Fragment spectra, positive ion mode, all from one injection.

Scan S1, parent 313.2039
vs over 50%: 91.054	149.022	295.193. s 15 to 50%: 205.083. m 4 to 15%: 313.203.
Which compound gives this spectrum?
Losses from the precursor: H2O to 295.193. Small ions: 91.054 C7H7+. Retention time: 127 s.

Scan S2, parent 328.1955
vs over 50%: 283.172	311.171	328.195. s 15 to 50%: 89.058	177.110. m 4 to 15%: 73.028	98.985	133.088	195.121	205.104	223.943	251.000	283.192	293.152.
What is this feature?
Ion formula probably C13H30NO8+. This spectrum alone may not be enough to confirm it. Retention time: 161 s.

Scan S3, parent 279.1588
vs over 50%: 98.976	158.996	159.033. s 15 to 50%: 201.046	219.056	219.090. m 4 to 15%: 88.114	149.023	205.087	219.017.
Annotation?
Likely calcium adduct ion: CaC10H27N2O4+. Estimated probability 0.73. Retention time: 146 s.

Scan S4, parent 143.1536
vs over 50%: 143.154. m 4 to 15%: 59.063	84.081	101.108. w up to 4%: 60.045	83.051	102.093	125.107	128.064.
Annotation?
C8H19N2+; most likely C8H18N2 as [M+H]+. No structure assigned. Retention time: 140 s.

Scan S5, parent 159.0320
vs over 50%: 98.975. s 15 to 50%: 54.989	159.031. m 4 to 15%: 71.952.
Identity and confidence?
Reads as inorganic or metal-containing ion. Estimated probability 0.80. Retention time: 147 s.

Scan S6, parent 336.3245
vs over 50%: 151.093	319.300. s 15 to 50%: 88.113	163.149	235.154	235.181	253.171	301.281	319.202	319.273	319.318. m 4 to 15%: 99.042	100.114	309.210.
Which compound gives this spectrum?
Losses from the precursor: NH3 to 319.300. Small ions: 88.113 C5H14N+. Retention time: 111 s.

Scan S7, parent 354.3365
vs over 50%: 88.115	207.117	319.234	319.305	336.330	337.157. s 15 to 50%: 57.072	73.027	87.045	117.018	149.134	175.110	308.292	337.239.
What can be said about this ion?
Ion formula probably C22H44NO2+. Retention time: 158 s.

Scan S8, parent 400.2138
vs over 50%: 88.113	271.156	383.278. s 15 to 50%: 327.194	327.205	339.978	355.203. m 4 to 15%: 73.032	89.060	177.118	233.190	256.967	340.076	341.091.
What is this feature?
Small ions: 89.060 C4H9O2+, 88.113 C5H14N+. Retention time: 152 s.

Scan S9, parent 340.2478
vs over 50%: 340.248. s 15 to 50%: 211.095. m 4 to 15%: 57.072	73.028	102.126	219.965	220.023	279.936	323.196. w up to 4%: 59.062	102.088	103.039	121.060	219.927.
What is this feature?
Small ions: 103.039 C4H7O3+, 73.028 C3H5O2+. Retention time: 151 s.

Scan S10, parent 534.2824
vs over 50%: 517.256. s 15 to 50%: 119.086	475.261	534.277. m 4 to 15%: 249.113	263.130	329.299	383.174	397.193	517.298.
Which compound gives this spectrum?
Losses from the precursor: NH3 to 517.256. Small ions: 119.086 C9H11+. Retention time: 112 s.

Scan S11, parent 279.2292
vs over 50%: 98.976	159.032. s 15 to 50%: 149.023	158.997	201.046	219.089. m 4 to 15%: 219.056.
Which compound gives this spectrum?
Ion formula probably C16H32NaO2+. This ion alone may not settle the call. Some main peaks are unassigned, so the spectrum may be mixed. Retention time: 135 s.

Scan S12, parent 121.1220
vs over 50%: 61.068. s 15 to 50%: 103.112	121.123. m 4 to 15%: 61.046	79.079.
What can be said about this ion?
Ion formula probably C6H17O2+. Some main peaks are unassigned, so the spectrum may be mixed. Retention time: 160 s.

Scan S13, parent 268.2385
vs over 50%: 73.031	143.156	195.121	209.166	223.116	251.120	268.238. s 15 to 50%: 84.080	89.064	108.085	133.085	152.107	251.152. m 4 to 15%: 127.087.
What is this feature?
Losses from the precursor: C3H9N to 209.166. Small ions: 84.080 C5H10N+. Retention time: 155 s.

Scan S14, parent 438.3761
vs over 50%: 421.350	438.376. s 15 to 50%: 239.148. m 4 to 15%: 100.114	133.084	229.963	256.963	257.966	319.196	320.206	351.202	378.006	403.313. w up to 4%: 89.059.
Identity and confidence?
Ion formula C23H52NO6+; adduct and structure open. This scan alone may not settle the call. Retention time: 111 s.

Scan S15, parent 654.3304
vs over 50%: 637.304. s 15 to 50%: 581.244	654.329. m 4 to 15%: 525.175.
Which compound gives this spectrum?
[M+NH4]+ of C33H50O8P2; best candidate, uncertain: CC(C)(C)c1ccc(OP2(=O)OCC3(CO2)COP(=O)(Oc2ccc(C(C)(C)C)cc2C(C)(C)C)OC3)c(C(C)(C)C)c1. Estimated probability 0.63. Retention time: 157 s.
Peak assignments: m/z 581.244 C29H43O8P2+ loss of C4H11N; m/z 637.304 C33H51O8P2+ loss of NH3; m/z 654.329 C33H54NO8P2+ precursor
Possible structures for C33H50O8P2 [M+NH4]+ (probability): CC(C)(C)c1ccc(OP2(=O)OCC3(CO2)COP(=O)(Oc2ccc(C(C)(C)C)cc2C(C)(C)C)OC3)c(C(C)(C)C)c1: 0.63; other: 0.37

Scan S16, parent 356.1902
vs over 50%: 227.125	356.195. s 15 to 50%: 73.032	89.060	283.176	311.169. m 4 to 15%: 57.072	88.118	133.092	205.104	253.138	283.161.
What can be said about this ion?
Ion formula probably C14H30NO9+. This spectrum alone may not be enough to confirm it. Retention time: 158 s.

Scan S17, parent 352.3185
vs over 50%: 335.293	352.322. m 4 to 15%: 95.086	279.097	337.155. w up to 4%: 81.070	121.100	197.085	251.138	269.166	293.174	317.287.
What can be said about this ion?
Ion formula probably C22H42NO2+. Estimated probability 0.69. Retention time: 120 s.
Peak assignments: m/z 81.070 C6H9+; m/z 95.086 C7H11+; m/z 121.100 C9H13+; m/z 335.293 C22H39O2+ loss of NH3; m/z 352.322 C22H42NO2+ precursor

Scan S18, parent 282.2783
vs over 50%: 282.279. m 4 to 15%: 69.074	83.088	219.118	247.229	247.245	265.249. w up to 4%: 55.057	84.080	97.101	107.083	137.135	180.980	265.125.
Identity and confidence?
Ion formula C18H36NO+; adduct and structure open. Retention time: 158 s.

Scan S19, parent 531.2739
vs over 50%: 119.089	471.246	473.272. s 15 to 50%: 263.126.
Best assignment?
Ion formula probably C33H39O6+. This ion alone may not settle the call. Retention time: 128 s.

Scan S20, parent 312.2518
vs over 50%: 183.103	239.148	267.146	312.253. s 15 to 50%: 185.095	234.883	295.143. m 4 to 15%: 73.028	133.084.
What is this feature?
Tentatively NP-40, CC(C)(C)CC(C)(C)c1ccc(OCCOCCO)cc1 or a related isomer (C18H30O3, [M+NH4]+). Retention time: 158 s.

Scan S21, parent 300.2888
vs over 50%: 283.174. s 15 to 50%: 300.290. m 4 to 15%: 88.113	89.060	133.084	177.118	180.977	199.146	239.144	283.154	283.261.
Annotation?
Ion formula probably C18H38NO2+. Some main peaks are unassigned, so the spectrum may be mixed. Retention time: 148 s.

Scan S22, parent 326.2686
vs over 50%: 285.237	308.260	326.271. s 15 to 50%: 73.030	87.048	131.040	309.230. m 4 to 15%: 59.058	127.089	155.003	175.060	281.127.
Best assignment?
Ion formula probably C19H36NO3+. Retention time: 133 s.

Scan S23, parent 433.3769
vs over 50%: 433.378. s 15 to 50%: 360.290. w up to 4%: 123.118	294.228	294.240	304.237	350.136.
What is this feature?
Ion formula probably C27H49N2O2+. Estimated probability 0.74. Retention time: 154 s.
Peak assignments: m/z 123.118 C9H15+; m/z 360.290 C23H38NO2+ loss of C4H11N; m/z 433.378 C27H49N2O2+ precursor

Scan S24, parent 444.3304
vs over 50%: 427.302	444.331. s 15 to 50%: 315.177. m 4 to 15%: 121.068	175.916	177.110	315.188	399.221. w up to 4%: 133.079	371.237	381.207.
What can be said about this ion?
Ion formula C24H46NO6+; adduct and structure open. This scan alone may not settle the call. Retention time: 139 s.

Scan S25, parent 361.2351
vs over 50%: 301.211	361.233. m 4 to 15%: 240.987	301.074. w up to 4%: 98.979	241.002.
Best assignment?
Ion formula probably C20H34NaO4+. This ion alone may not settle the call. Retention time: 135 s.

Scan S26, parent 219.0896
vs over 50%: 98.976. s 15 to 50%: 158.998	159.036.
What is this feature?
Reads as metal adduct ion. Estimated probability 0.71. Retention time: 134 s.

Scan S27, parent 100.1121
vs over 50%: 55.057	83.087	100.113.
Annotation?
Ion formula probably C6H14N+. This scan alone may not settle the call. Retention time: 163 s.

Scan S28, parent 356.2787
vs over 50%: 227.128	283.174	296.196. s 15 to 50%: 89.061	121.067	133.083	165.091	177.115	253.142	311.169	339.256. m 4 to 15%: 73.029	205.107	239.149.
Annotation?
Ion formula C20H38NO4+; adduct and structure open. Retention time: 143 s.

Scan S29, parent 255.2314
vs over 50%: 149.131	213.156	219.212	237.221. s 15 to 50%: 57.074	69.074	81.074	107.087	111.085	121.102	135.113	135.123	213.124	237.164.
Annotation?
Losses from the precursor: H2O to 237.221, 2 H2O to 219.212. Retention time: 127 s.

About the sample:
Organism: Homo sapiens
Method: QTOF positive mode
Material: subcutaneous adipose tissue
Treatment: one hour after acute exercise
Project: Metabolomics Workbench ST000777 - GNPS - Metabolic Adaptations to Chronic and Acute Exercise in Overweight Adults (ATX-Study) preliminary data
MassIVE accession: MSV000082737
